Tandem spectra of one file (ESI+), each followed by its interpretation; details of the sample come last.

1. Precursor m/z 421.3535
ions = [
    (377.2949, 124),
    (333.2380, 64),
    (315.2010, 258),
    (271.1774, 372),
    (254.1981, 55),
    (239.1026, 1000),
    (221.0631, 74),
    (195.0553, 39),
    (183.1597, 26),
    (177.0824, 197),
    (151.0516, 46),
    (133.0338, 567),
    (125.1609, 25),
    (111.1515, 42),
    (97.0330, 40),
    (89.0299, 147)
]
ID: Composition C23H49O6+; not identified further. A better scan would help confirm this. Some main peaks are unassigned, so the spectrum may be mixed. It comes off at 505 s.

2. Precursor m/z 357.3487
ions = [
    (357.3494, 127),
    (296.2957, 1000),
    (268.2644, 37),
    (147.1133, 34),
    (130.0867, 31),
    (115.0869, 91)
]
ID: Likely formula C21H44N2O2 ([M+H]+, ion C21H45N2O2+). It comes off at 495 s.
Peak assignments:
357.3494 C21H45N2O2+ precursor
296.2957 C19H38NO+ (C2H7NO lost)
115.0869 C5H11N2O+
Chance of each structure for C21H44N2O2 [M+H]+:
3-(hexadecanoylamino)-N,N-dimethylpropan-1-amine oxide, CCCCCCCCCCCCCCCC(=O)NCCC[N+](C)(C)[O-], p=15%
N-[3-(2-hydroxyethylamino)propyl]hexadecanamide, CCCCCCCCCCCCCCCC(=O)NCCCNCCO, p=7%
none of these, p=78%

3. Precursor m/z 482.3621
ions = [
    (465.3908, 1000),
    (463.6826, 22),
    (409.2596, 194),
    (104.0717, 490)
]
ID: Composition C24H53NO6P+; not identified further. A better scan would help confirm this. Some main peaks are unassigned, so the spectrum may be mixed. It comes off at 502 s.

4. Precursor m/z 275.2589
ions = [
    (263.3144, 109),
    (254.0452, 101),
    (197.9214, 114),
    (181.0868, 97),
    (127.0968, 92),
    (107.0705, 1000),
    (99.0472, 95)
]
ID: Tentative composition C16H35O3+. It comes off at 493 s.
Peak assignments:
107.0705 C4H11O3+
Chance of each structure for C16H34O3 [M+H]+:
2-(2-dodecoxyethoxy)ethanol, CCCCCCCCCCCCOCCOCCO, p=14%
none of these, p=86%

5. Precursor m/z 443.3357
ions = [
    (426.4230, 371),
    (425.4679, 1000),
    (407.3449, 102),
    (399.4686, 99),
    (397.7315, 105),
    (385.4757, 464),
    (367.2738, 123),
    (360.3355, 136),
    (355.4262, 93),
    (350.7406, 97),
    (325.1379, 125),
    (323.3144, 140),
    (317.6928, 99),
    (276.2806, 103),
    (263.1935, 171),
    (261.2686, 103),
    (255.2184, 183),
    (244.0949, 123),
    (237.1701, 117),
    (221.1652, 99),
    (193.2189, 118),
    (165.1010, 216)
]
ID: Composition C23H48NaO6+; not identified further. This ion alone may not settle the call. It comes off at 507 s.

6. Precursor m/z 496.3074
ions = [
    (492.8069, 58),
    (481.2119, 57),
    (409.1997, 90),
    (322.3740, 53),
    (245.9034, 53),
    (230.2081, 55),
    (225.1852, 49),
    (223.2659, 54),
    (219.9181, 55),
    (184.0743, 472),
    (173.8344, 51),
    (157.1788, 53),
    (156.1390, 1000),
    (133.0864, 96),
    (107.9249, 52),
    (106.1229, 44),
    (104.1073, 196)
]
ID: Low-mass fragments fit 156.1390 C9H18NO+, 133.0864 C6H13O3+, 104.1073 C5H14NO+. Often a marker: 104.1073 (choline); isomers are possible. Formula: undetermined. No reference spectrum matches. It comes off at 497 s.

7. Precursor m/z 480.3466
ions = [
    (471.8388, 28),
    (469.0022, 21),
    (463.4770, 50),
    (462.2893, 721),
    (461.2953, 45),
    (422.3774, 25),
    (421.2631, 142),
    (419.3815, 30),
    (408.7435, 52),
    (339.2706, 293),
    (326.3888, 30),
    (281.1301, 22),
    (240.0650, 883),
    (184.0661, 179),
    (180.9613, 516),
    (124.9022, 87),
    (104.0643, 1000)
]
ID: Tentative composition C24H51NO6P+. Some main peaks are unassigned, so the spectrum may be mixed. It comes off at 500 s.

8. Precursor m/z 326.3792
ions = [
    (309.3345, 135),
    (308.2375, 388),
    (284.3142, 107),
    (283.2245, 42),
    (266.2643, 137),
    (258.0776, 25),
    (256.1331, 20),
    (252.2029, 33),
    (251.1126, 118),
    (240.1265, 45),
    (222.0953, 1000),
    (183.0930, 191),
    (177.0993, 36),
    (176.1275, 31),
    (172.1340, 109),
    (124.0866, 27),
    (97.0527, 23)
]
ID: Tentative composition C22H48N+. Some main peaks are unassigned, so the spectrum may be mixed. It comes off at 501 s.

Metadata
Sample origin: Homo sapiens
Mass spectrometer: LTQ Orbitrap Velos
Strain: HEK293T
Time: 48 h
Treatment: GFP plasmid
Material: cells
Dataset: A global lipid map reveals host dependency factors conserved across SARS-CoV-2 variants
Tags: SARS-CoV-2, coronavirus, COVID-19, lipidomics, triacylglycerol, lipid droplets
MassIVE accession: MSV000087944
